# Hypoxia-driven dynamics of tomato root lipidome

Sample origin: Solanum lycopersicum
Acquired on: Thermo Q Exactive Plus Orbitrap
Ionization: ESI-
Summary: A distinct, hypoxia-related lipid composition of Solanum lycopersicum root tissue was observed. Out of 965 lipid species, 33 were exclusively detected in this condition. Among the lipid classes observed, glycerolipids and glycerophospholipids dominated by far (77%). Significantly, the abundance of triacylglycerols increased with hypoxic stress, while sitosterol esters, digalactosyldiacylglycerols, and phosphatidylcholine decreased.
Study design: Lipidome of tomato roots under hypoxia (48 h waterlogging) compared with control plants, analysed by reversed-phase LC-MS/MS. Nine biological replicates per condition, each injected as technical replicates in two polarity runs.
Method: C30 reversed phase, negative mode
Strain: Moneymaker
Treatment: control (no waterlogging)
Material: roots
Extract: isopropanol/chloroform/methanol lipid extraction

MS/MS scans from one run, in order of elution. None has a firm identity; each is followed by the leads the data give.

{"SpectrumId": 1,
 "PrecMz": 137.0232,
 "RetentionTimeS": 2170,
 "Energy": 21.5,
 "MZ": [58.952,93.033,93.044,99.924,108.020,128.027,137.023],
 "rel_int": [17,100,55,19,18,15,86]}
Mass differences fit CO2 to 93.033. The spectrum may be mixed.

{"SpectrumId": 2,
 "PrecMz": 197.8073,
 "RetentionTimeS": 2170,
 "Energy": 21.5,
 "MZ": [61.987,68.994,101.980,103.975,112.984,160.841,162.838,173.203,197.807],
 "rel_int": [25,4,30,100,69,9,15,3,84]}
Reads as inorganic or metal-containing ion. Confidence 0.80. The spectrum may be mixed.

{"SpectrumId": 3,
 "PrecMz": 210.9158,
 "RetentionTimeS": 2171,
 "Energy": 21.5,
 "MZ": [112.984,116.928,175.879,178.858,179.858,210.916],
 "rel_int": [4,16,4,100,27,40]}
Reads as inorganic or metal-containing ion. Confidence 0.80. The spectrum may be mixed.

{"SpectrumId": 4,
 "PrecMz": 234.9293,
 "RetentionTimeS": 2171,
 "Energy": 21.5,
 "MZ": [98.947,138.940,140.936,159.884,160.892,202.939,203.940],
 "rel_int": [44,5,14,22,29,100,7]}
Reads as inorganic or metal-containing ion. Confidence 0.80.

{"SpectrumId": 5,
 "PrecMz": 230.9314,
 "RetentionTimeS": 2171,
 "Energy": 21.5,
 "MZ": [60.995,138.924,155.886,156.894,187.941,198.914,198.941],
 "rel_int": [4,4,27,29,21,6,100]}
Reads as inorganic or metal-containing ion. Confidence 0.80.

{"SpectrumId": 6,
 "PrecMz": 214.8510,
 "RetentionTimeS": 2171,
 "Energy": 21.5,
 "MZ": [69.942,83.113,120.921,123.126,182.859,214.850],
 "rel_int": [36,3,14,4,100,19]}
Reads as inorganic or metal-containing ion. Confidence 0.65. The spectrum may be mixed.

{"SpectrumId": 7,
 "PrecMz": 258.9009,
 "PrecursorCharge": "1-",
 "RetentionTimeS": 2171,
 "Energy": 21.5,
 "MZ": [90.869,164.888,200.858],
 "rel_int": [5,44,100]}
Reads as inorganic or metal-containing ion. A better scan would help confirm this. Confidence 0.78.

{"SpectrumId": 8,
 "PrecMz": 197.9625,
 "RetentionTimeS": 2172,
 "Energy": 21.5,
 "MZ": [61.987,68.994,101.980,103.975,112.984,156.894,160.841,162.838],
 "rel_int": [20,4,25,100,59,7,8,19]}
Reads as inorganic or metal-containing ion. Confidence 0.80.

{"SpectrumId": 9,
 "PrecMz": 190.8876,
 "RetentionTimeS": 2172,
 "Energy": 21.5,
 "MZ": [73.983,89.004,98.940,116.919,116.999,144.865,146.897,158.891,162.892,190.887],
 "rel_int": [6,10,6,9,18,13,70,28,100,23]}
Reads as inorganic or metal-containing ion. Confidence 0.80.

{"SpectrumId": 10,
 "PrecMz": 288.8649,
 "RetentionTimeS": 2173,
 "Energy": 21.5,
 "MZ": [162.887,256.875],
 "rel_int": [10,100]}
Reads as inorganic or metal-containing ion. A better scan would help confirm this. Confidence 0.78.

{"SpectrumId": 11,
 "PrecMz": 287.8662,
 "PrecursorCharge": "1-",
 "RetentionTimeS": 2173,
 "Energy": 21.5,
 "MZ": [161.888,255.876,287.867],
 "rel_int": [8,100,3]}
Reads as inorganic or metal-containing ion. A better scan would help confirm this. Confidence 0.78.

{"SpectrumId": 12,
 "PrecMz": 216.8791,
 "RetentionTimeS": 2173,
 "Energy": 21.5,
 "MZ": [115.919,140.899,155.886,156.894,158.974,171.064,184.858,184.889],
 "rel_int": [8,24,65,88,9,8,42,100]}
Reads as inorganic or metal-containing ion. Confidence 0.80.

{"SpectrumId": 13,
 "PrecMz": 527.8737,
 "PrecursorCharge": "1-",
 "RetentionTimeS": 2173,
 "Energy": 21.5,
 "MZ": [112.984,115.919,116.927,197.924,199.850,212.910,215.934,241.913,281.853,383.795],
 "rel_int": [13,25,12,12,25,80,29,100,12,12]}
Reads as inorganic or metal-containing ion. Confidence 0.80.

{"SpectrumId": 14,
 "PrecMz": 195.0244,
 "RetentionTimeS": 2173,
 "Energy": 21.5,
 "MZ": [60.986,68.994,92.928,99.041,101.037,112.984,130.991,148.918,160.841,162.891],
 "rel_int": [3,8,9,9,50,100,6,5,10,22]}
Reads as inorganic or metal-containing ion. Confidence 0.80.

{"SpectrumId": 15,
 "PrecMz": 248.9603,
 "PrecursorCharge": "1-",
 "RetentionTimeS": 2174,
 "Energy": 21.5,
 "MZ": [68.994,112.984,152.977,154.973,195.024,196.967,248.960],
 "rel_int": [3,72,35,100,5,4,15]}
Reads as inorganic or metal-containing ion. Confidence 0.80.
